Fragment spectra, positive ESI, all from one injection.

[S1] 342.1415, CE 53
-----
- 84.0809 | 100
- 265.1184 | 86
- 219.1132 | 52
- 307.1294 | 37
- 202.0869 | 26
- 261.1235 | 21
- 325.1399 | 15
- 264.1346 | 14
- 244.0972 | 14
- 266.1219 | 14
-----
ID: By mass alone: 84.0809 C5H10N+. The spectrum may be mixed. tR 13.6 min.

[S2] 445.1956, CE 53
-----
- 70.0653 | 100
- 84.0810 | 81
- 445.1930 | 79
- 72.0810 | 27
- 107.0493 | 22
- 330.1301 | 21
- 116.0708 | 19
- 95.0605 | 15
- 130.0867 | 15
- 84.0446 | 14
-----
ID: By mass alone: 130.0867 C6H12NO2+, 116.0708 C5H10NO2+, 107.0493 C7H7O+, 95.0605 C5H7N2+, 84.0810 C5H10N+, 84.0446 C4H6NO+, 72.0810 C4H10N+, 70.0653 C4H8N+. tR 13.6 min.

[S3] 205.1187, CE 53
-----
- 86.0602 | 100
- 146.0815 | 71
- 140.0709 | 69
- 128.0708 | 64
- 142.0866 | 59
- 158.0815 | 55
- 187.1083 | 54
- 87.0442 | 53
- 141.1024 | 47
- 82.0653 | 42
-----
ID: Ion C8H17N2O4+, likely [M+H]+ of C8H16N2O4; structure open. Confidence 0.72. The spectrum may be mixed. tR 13.6 min.
Annotated peaks: m/z 82.0653 C5H8N+; m/z 86.0602 C4H8NO+; m/z 87.0442 C4H7O2+; m/z 128.0708 C6H10NO2+; m/z 140.0709 C7H10NO2+; m/z 141.1024 C7H13N2O+; m/z 142.0866 C7H12NO2+; m/z 146.0815 C6H12NO3+; m/z 158.0815 C7H12NO3+; m/z 187.1083 C8H15N2O3+

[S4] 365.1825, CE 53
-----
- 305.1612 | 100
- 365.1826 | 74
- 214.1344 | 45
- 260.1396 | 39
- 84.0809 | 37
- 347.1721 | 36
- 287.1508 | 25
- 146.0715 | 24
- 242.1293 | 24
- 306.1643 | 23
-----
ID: Ion C17H25N4O5+, likely [M+H]+ of C17H24N4O5; structure open. Confidence 0.80. tR 13.6 min.
Annotated peaks: m/z 84.0809 C5H10N+; m/z 146.0715 C8H8N3+; m/z 214.1344 C13H16N3+; m/z 242.1293 C14H16N3O+; m/z 260.1396 C14H18N3O2+; m/z 287.1508 C15H19N4O2+; m/z 305.1612 C15H21N4O3+; m/z 347.1721 C17H23N4O4+; m/z 365.1826 precursor

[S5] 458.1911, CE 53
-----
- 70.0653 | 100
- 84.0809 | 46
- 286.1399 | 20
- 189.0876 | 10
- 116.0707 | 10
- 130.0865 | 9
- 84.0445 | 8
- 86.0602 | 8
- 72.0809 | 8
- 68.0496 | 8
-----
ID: By mass alone: 130.0865 C6H12NO2+, 116.0707 C5H10NO2+, 86.0602 C4H8NO+, 84.0809 C5H10N+, 84.0445 C4H6NO+, 72.0809 C4H10N+, 70.0653 C4H8N+, 68.0496 C4H6N+. tR 13.6 min.

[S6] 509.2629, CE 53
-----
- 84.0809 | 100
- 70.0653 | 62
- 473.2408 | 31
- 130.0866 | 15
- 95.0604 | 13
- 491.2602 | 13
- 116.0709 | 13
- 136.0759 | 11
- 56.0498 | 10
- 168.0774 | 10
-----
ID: Mass differences fit 2 H2O to 473.2408. By mass alone: 168.0774 C7H10N3O2+, 136.0759 C8H10NO+, 130.0866 C6H12NO2+, 116.0709 C5H10NO2+, 95.0604 C5H7N2+, 84.0809 C5H10N+, 70.0653 C4H8N+, 56.0498 C3H6N+. tR 13.6 min.

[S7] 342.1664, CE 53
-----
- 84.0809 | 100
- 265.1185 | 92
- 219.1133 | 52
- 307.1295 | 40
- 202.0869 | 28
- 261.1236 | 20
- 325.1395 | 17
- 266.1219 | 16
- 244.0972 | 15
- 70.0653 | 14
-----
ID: Best ion formula, uncertain: C15H24N3O6+. This spectrum alone may not be enough to confirm it. Confidence 0.79. tR 13.6 min.
Annotated peaks: m/z 70.0653 C4H8N+; m/z 84.0809 C5H10N+; m/z 202.0869 C12H12NO2+; m/z 219.1133 C12H15N2O2+; m/z 244.0972 C14H14NO3+; m/z 261.1236 C14H17N2O3+; m/z 265.1185 C13H17N2O4+; m/z 307.1295 C15H19N2O5+; m/z 325.1395 C15H21N2O6+

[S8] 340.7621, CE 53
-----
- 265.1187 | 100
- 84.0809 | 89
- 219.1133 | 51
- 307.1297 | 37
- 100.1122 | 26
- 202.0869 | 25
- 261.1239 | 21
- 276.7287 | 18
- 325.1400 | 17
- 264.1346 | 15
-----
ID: By mass alone: 100.1122 C6H14N+, 84.0809 C5H10N+. The spectrum may be mixed. tR 13.6 min.

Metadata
Organism listed for the study: Mus musculus
MS platform: Thermo Q Exactive Orbitrap
Run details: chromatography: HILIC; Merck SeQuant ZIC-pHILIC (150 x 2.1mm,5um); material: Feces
Study: Human to mouse microbiota transfer model demonstrates disease-modifying effects of the short-chain fatty acid biotherapy modified microbiota
Accession: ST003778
